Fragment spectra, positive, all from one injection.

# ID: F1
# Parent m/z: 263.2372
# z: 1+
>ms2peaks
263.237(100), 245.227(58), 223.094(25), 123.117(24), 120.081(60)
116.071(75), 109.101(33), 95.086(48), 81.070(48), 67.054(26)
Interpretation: Precursor loses H2O to 245.227. Fragments with one fitting formula: 123.117 C9H15+, 109.101 C8H13+, 95.086 C7H11+, 81.070 C6H9+, 67.054 C5H7+. Elutes at 2.5 min.

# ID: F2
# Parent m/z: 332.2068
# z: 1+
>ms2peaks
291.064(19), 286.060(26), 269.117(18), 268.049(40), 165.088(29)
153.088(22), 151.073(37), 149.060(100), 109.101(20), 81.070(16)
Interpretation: Tentative composition C16H30NO6+. A better scan would help confirm this. Elutes at 2.5 min.

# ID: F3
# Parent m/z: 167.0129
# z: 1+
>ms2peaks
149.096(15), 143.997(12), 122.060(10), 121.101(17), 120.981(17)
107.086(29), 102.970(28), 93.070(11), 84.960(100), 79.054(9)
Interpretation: Likely inorganic or metal-containing ion. A better scan would help confirm this. Confidence 0.78. Elutes at 2.5 min.

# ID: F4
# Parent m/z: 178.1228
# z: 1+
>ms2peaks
178.123(100) [C11H16NO+ precursor], 161.060(26), 160.076(39), 133.101(8) [C10H13+ loss of CH3NO], 133.065(16) [C9H9O+ loss of C2H7N]
119.049(38) [C8H7O+ loss of C3H9N], 105.070(11) [C8H9+ loss of C3H7NO], 95.049(10) [C6H7O+ loss of C5H9N], 91.054(9) [C7H7+ loss of C4H9NO], 58.065(15) [C3H8N+]
Interpretation: The ion is C11H16NO+. Confidence 0.96. Elutes at 2.5 min.
Ranked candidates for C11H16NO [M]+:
- 0.25 (2-formylphenyl)methyl-trimethylazanium, C[N+](C)(C)Cc1ccccc1C=O
- 0.04 trimethyl(phenacyl)azanium, C[N+](C)(C)CC(=O)c1ccccc1
- 0.03 (3-formylphenyl)methyl-trimethylazanium, C[N+](C)(C)Cc1cccc(C=O)c1
- 0.68 other

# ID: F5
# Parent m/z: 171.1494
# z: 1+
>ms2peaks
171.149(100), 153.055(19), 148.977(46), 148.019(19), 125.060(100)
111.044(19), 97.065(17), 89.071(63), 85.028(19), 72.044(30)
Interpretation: The ion is C9H19N2O+. A better scan would help confirm this. Elutes at 2.5 min.

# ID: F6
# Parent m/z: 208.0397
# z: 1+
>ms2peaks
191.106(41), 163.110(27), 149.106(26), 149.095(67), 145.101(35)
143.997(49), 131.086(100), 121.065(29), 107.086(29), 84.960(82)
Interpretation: Probably not a sample metabolite as such: calcium adduct ion, CaC7H10N3O2+. A better scan would help confirm this. Confidence 0.79. Elutes at 2.5 min.

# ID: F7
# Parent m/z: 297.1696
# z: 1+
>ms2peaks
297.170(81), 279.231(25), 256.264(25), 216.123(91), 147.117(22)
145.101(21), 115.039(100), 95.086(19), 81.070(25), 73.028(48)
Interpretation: Fragments with one fitting formula: 147.117 C11H15+, 145.101 C11H13+, 115.039 C5H7O3+, 95.086 C7H11+, 81.070 C6H9+, 73.028 C3H5O2+. Elutes at 2.6 min.

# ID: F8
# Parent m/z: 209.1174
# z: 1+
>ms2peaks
209.117(80) [C12H17O3+ precursor], 191.107(46) [C12H15O2+ loss of H2O], 163.112(33) [C11H15O+ loss of CH2O2], 149.096(79) [C10H13O+ loss of C2H4O2], 145.101(37) [C11H13+ loss of CH2O2 + H2O]
131.086(100) [C10H11+ loss of C2H6O3], 121.101(25), 121.065(32) [C8H9O+ loss of C4H8O2], 107.086(29) [C8H11+], 71.049(20) [C4H7O+]
Interpretation: [M+H-H2O]+ of C12H18O4; a weak lead is 12-hydroxyjasmonic acid, O=C(O)CC1CCC(=O)C1CC=CCCO or something close to it. Confidence 0.64. Elutes at 2.6 min.
Ranked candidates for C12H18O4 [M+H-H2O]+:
- 0.23 12-hydroxyjasmonic acid, O=C(O)CC1CCC(=O)C1CC=CCCO
- 0.06 4'-hydroxyjasmonic acid, CC(O)C=CCC1C(=O)CCC1CC(=O)O
- 0.71 other

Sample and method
Organism: Alternaria
MS platform: Q Exactive
Preparation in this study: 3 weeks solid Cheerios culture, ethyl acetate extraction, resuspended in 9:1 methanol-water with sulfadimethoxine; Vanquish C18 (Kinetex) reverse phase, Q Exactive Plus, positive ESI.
Time: 3 weeks
Material: fungal culture extract
Extract: ethyl acetate
Method: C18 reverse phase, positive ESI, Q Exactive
Study: Chemical and Genetic Fungal Diversity
Repository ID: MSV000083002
